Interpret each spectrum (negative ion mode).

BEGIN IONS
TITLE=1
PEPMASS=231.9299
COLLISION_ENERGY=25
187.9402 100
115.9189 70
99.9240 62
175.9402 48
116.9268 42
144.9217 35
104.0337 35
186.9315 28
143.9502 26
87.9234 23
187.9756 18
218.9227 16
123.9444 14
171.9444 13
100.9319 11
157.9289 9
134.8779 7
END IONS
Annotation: Likely inorganic or metal-containing ion. Observed at 1.5 min.

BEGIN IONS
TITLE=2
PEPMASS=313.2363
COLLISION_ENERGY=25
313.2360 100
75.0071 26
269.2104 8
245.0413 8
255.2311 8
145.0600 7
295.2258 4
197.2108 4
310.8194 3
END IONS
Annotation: Tentative composition C18H33O4-. Observed at 1.5 min.

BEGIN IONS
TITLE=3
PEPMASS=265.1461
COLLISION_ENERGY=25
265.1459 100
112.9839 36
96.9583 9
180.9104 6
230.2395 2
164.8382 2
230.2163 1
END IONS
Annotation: Likely inorganic or metal-containing ion. Observed at 1.4 min.

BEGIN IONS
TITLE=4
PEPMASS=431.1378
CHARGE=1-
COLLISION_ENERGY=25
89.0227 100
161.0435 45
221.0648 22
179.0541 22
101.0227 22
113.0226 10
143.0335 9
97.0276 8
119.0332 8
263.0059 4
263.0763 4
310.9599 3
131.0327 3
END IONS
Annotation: Tentative composition C15H27O14-. Observed at 1.5 min.
Annotated peaks: m/z 221.0648 C8H13O7- | m/z 179.0541 C6H11O6- | m/z 161.0435 C6H9O5- | m/z 143.0335 C6H7O4- | m/z 119.0332 C4H7O4- | m/z 113.0226 C5H5O3- | m/z 101.0227 C4H5O3-

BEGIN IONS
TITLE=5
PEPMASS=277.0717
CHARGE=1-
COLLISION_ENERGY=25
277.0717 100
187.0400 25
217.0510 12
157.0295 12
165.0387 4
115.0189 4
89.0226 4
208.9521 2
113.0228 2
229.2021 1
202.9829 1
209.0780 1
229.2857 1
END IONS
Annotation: Neutral losses: C2H4O2 to 217.0510, C6H10O5 to 115.0189. Observed at 1.5 min.

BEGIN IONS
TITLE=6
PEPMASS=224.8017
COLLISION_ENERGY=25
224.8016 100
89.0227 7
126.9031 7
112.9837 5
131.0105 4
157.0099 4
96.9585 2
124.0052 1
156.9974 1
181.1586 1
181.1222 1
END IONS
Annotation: Likely inorganic or metal-containing ion. A better scan would help confirm this. Observed at 1.5 min.

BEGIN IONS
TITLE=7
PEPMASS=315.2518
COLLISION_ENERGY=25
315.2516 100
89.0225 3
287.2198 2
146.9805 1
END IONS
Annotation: Tentative composition C18H35O4-. A better scan would help confirm this. Observed at 1.5 min.

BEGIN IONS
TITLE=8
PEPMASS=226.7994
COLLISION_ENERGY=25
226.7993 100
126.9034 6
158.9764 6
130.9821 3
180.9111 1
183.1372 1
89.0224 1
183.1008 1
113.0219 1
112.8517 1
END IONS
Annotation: Likely inorganic or metal-containing ion. Observed at 1.5 min.

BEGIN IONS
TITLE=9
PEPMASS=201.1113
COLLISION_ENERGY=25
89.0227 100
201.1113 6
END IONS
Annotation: Tentative composition C10H17O4-. Much of the strong signal is not assigned to this ion. The spectrum may be mixed. Observed at 1.5 min.

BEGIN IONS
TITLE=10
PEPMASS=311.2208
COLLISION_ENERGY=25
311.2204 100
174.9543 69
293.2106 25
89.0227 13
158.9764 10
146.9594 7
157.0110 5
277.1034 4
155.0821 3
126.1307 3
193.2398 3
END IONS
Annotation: The ion is C18H31O4-. A better scan would help confirm this. The spectrum may be mixed. Observed at 1.5 min.

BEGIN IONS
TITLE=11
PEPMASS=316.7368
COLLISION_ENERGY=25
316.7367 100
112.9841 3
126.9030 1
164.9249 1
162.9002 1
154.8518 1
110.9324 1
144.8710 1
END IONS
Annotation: Likely inorganic or metal-containing ion. Observed at 1.5 min.

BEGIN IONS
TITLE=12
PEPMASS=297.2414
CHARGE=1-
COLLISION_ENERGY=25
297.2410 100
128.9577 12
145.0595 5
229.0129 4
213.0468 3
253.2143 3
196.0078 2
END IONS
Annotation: The ion is C18H33O3-. A better scan would help confirm this. Observed at 1.4 min.

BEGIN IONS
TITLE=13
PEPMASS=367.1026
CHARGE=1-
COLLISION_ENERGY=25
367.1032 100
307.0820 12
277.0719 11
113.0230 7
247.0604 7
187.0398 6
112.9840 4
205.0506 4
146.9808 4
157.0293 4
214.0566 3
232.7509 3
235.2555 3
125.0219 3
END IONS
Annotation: Neutral losses: C2H4O2 to 307.0820, C6H10O5 to 205.0506, C6H12O6 to 187.0398. Observed at 1.5 min.

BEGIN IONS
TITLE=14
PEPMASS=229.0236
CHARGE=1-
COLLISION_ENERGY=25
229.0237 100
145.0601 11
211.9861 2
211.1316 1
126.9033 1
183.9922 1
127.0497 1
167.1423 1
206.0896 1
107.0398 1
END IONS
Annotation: Likely inorganic or metal-containing ion. A better scan would help confirm this. Observed at 1.4 min.

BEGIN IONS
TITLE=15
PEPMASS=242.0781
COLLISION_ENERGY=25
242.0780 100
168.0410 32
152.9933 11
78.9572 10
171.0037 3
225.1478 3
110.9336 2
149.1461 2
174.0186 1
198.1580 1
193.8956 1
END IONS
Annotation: The ion is C7H17NO6P-. A better scan would help confirm this. Observed at 1.5 min.
Annotated peaks: m/z 242.0780 precursor | m/z 168.0410 C4H11NO4P- loss of C3H6O2

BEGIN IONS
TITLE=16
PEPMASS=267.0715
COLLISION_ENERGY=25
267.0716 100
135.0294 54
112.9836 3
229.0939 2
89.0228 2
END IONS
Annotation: Tentative composition C10H11N4O5-. Observed at 1.4 min.

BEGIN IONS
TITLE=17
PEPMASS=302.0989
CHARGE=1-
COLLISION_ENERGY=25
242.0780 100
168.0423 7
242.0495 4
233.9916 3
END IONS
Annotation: Likely Glycero-3-phosphocholine, C[N+](C)(C)CCOP(=O)([O-])OCC(O)CO (C8H20NO6P, [M+HCOO]-). Observed at 1.5 min.
Chance of each structure for C8H20NO6P [M+HCOO]-: 0.74 Glycero-3-phosphocholine, C[N+](C)(C)CCOP(=O)([O-])OCC(O)CO | 0.26 not listed
Annotated peaks: m/z 242.0780 C7H17NO6P- (piece *[N+](C)(C)CCOP(=O)([O-])OCC(O)CO) | m/z 168.0423 C4H11NO4P-

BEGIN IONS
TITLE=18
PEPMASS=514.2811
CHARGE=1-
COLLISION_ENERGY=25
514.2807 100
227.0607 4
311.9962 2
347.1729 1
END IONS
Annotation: Tentative composition C26H44NO7S-. Observed at 1.5 min.
Annotated peaks: m/z 514.2807 precursor | m/z 227.0607 C10H13NO3S-•

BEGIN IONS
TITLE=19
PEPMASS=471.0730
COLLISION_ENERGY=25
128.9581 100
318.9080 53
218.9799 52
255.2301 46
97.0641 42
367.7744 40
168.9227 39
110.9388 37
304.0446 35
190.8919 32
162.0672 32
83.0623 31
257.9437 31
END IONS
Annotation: Likely inorganic or metal-containing ion. Observed at 1.5 min.

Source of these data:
Organism: Mus musculus
Acquired on: Thermo Q Exactive Plus Orbitrap
Sample metadata: treatment: high-fat diet; material: liver; time: 16 weeks; genotype: LBP overexpression knock-in (LBP KI/KI); method: negative mode, reversed phase C18; chromatography: Reversed phase; ACQUITY UPLC CSH C18 (100 x 2.1mm,1.7um)
Project: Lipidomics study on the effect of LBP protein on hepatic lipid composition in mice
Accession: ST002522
